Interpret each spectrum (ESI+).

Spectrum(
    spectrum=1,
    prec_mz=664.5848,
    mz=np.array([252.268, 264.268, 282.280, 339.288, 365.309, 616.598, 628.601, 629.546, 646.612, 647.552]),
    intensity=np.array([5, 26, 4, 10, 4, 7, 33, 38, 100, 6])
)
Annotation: Tentative composition C41H78NO5+. This scan alone may not settle the call. Much of the strong signal is not assigned to this ion. RT 8.2 min.

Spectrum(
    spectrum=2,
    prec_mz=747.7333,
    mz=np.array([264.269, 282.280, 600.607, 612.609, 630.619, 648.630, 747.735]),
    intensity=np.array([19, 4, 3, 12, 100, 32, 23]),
    annotation=["C18H34N+", "", "", "", "C42H80NO2+", "C42H82NO3+ (C6H13N lost)", "precursor"]
)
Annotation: Tentatively the lipid Cer 48:3;O2 (C48H91NO3, [M+NH4]+). Estimated probability 0.64. RT 8.4 min.

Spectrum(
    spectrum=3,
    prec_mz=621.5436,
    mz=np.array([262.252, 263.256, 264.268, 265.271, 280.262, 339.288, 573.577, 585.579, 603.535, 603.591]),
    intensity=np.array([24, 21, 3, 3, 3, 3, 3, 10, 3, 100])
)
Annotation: Tentative composition C39H73O5+. Much of the strong signal is not assigned to this ion. RT 8.0 min.

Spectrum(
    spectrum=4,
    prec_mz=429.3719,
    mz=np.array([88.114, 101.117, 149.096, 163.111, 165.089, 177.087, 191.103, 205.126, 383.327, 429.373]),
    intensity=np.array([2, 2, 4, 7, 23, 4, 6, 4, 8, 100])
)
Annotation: The ion is C29H49O2+. This scan alone may not settle the call. RT 7.9 min.

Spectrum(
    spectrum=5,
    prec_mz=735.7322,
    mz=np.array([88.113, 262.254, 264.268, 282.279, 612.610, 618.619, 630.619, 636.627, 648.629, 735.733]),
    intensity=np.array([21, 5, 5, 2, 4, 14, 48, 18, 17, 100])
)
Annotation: Small ions: 88.113 C5H14N+. Candidate ion formulas, none certain: C47H95N2O3+ 0.15. RT 8.5 min.

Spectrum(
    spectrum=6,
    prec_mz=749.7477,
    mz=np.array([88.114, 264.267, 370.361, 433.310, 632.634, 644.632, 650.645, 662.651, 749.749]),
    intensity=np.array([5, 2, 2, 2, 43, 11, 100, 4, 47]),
    annotation=["", "", "", "", "C42H82NO2+", "", "C42H84NO3+ (C6H13N lost)", "", "precursor"]
)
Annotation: Tentatively the lipid Cer 48:2;O2 (C48H93NO3, [M+NH4]+). This scan alone may not settle the call. Estimated probability 0.51. RT 8.6 min.

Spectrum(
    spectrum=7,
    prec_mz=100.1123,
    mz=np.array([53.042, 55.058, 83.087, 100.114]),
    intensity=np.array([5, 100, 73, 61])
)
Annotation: The ion is C6H14N+. RT 8.2 min.

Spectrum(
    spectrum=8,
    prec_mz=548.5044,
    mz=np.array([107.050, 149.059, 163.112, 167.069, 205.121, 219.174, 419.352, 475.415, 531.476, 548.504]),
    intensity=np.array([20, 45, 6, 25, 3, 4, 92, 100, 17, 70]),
    annotation=["C7H7O+", "C9H9O2+", "C11H15O+", "", "", "", "C27H47O3+", "C31H55O3+ (C4H11N lost)", "C35H63O3+ (NH3 lost)", "precursor"]
)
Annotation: [M+NH4]+ of C35H62O3; probably Irganox 1076, CCCCCCCCCCCCCCCCCCOC(=O)CCc1cc(C(C)(C)C)c(O)c(C(C)(C)C)c1 or a near isomer. Estimated probability 0.87. RT 8.1 min.
Ranked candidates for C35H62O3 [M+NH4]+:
  39% Irganox 1076, CCCCCCCCCCCCCCCCCCOC(=O)CCc1cc(C(C)(C)C)c(O)c(C(C)(C)C)c1
  3% octadecyl 3-(2,3-ditert-butyl-4-hydroxyphenyl)propanoate, CCCCCCCCCCCCCCCCCCOC(=O)CCc1ccc(O)c(C(C)(C)C)c1C(C)(C)C
  58% something else

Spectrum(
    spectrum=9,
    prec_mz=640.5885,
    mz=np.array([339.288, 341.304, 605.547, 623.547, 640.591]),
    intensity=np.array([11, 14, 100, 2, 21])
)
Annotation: The ion is C39H78NO5+. RT 8.5 min.

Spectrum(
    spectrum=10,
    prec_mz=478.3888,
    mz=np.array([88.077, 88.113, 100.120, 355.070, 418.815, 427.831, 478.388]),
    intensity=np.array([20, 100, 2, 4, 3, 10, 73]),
    annotation=["C4H10NO+", "C5H14N+", "", "", "", "", "precursor"]
)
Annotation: Tentative composition C29H52NO4+. This scan alone may not settle the call. Estimated probability 0.88. RT 8.1 min.

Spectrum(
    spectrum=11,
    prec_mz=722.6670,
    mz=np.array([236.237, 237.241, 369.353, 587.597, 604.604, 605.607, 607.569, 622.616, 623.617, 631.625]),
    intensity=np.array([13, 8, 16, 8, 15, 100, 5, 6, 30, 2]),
    annotation=["C16H30N+", "", "C27H45+", "", "C40H78NO2+", "C44H77+", "C39H75O4+", "C40H80NO3+", "C44H79O+ (CH9NO4 lost)", ""]
)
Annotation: Tentative composition C45H88NO5+. Estimated probability 0.57. RT 8.5 min.

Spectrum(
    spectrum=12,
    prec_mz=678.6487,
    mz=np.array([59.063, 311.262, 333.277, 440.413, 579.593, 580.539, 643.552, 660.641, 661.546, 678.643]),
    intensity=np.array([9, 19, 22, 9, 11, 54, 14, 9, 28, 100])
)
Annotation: Reads as inorganic or metal-containing ion. This scan alone may not settle the call. Estimated probability 0.75. RT 8.1 min.

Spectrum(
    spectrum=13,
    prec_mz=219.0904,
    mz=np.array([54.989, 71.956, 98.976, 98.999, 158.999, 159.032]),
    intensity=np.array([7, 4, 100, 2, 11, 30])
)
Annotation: Reads as metal adduct ion. Estimated probability 0.71. RT 8.4 min.

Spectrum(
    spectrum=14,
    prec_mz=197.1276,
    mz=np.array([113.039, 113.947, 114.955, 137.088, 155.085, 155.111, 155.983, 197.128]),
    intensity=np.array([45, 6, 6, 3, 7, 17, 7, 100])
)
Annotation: No confident match or formula. RT 8.2 min.

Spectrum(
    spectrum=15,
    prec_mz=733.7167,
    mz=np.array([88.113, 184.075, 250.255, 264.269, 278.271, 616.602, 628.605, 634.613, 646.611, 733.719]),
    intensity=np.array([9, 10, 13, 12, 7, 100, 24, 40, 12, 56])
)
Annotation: Small ions: 88.113 C5H14N+. Candidate ion formulas, none certain: C47H93N2O3+ 0.18. RT 8.1 min.

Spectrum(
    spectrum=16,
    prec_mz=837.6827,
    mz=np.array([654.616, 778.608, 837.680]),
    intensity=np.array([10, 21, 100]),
    annotation=["", "C44H86NNaO6P+ (C3H9N lost)", "precursor"]
)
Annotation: Probably SM 42:1;O2, C47H95N2O6P, as [M+Na]+. Estimated probability 0.86. RT 8.2 min.

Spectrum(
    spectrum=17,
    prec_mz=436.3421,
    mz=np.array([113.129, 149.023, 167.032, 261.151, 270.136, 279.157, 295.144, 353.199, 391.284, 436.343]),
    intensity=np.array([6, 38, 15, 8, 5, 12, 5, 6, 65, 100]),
    annotation=["", "C8H5O3+", "", "", "", "", "", "", "C24H39O4+ (C2H7N lost)", "precursor"]
)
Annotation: Likely formula C26H42O4 ([M+NH4]+, ion C26H46NO4+). Class: Benzene and substituted derivatives. This scan alone may not settle the call. Estimated probability 0.85. RT 8.4 min.

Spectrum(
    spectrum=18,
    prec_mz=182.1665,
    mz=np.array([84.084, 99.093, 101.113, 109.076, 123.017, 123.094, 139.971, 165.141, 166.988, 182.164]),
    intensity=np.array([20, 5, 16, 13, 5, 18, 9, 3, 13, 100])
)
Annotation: Neutral losses: NH3 to 165.141. Small ions: 109.076 C6H9N2+. RT 8.6 min.

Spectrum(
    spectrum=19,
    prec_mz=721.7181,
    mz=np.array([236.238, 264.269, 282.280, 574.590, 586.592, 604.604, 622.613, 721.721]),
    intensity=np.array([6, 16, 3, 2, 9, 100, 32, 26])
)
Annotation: Candidate ion formulas, none certain: C46H93N2O3+ 0.42. RT 8.4 min.

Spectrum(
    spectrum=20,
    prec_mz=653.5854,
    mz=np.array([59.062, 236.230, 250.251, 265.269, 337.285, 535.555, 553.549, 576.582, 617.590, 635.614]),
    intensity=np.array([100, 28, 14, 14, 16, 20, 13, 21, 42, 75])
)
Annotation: Tentative composition C39H77N2O5+. This scan alone may not settle the call. RT 8.0 min.

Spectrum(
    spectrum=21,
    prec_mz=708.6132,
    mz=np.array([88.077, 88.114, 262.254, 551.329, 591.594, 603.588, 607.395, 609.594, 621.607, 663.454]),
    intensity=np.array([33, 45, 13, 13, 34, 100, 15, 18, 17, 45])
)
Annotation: Tentative composition C43H82NO6+. This spectrum alone may not be enough to confirm it. RT 8.1 min.

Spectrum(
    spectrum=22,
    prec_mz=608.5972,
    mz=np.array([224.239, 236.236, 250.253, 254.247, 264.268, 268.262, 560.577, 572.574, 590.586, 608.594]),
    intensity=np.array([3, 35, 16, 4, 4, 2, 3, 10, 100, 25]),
    annotation=["", "C16H30N+", "C17H32N+", "C16H32NO+", "C18H34N+", "", "", "C39H74NO+ (2 H2O lost)", "C39H76NO2+ (H2O lost)", "precursor"]
)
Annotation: Tentatively the lipid Cer 39:1;O2 (C39H77NO3, [M+H]+). Estimated probability 0.62. RT 8.2 min.

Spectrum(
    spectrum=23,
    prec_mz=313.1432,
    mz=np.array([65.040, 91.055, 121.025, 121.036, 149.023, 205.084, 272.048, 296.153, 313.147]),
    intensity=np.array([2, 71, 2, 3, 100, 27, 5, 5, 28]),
    annotation=["", "C7H7+", "", "", "C8H5O3+", "", "", "", "precursor"]
)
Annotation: [M+H]+ of C19H20O4; probably Benzyl butyl phthalate, CCCCOC(=O)c1ccccc1C(=O)OCc1ccccc1 or a near isomer. Estimated probability 0.81. RT 8.5 min.
Ranked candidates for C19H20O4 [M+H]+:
  45% Benzyl butyl phthalate, CCCCOC(=O)c1ccccc1C(=O)OCc1ccccc1
  55% something else

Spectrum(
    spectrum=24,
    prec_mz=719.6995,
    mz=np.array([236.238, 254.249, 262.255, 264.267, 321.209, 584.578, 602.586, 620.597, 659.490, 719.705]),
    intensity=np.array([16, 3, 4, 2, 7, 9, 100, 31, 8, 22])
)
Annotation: Candidate ion formulas, none certain: C46H91N2O3+ 0.10. RT 8.0 min.

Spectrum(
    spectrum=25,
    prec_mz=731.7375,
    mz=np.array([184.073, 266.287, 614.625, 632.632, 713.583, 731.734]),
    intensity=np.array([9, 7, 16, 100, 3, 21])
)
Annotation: Candidate ion formulas, none certain: C48H95N2O2+ 0.27. RT 8.6 min.

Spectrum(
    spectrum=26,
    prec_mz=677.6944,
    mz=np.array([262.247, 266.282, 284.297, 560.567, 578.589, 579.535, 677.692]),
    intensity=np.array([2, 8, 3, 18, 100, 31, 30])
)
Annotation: Reads as inorganic or metal-containing ion. Estimated probability 0.80. RT 8.1 min.

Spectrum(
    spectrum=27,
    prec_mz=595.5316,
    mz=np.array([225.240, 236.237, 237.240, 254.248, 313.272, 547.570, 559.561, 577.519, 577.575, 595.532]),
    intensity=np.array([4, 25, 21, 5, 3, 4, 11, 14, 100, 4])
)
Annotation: Tentative composition C37H71O5+. Much of the strong signal is not assigned to this ion. RT 8.0 min.

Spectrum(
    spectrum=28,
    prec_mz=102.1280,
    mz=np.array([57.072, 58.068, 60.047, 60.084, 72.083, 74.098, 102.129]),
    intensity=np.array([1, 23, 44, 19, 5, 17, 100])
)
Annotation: Tentative composition C6H16N+. RT 8.6 min.

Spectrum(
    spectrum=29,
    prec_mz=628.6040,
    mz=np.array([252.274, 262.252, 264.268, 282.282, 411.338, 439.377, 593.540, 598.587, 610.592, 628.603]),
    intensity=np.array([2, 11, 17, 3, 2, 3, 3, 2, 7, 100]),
    annotation=["", "C18H32N+", "C18H34N+", "", "", "", "", "", "C42H76NO+ (H2O lost)", "precursor"]
)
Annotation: Tentative composition C42H78NO2+. This scan alone may not settle the call. Estimated probability 0.90. RT 8.1 min.

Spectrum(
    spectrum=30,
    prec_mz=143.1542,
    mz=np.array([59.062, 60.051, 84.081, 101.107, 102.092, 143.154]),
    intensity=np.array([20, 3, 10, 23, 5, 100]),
    annotation=["", "", "C5H10N+ (C3H9N lost)", "C5H13N2+ (C3H6 lost)", "", "precursor"]
)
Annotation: Likely formula C8H18N2 ([M+H]+, ion C8H19N2+). Estimated probability 0.87. RT 8.4 min.
Ranked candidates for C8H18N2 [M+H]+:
  6% N,N'-di(propan-2-yl)ethene-1,2-diamine, CC(C)NC=CNC(C)C
  6% N,N'-di(propan-2-yl)ethanimidamide, CC(=NC(C)C)NC(C)C
  88% something else

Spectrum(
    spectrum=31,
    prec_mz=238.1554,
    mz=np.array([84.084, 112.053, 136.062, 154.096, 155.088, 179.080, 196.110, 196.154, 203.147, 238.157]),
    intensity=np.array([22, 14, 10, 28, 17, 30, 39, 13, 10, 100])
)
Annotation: Tentative composition C12H20N3O2+. Another ion of the same compound would help confirm this. RT 8.4 min.

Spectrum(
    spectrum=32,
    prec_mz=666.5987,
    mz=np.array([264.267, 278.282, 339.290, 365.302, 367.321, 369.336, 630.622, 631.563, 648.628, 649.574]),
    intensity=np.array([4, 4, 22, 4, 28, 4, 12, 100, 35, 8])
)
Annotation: Neutral losses: H2O + NH3 to 631.563, HCl to 630.622. RT 8.5 min.

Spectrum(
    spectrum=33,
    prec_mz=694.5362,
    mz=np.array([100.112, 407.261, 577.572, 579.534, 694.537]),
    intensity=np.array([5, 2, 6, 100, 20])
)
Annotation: Tentative composition C37H77NO8P+. This scan alone may not settle the call. RT 8.0 min.

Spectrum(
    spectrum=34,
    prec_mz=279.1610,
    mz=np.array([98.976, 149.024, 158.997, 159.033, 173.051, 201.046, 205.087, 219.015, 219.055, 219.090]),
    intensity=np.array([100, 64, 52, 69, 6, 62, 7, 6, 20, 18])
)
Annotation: Reads as calcium adduct ion (CaC10H27N2O4+). Estimated probability 0.73. RT 8.1 min.

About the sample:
Organism or sample type: Homo sapiens
Material: plasma
Treatment: rest
Method: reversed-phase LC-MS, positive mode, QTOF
Clinical group: scleroderma, high risk, normal pulmonary pressures
Dataset: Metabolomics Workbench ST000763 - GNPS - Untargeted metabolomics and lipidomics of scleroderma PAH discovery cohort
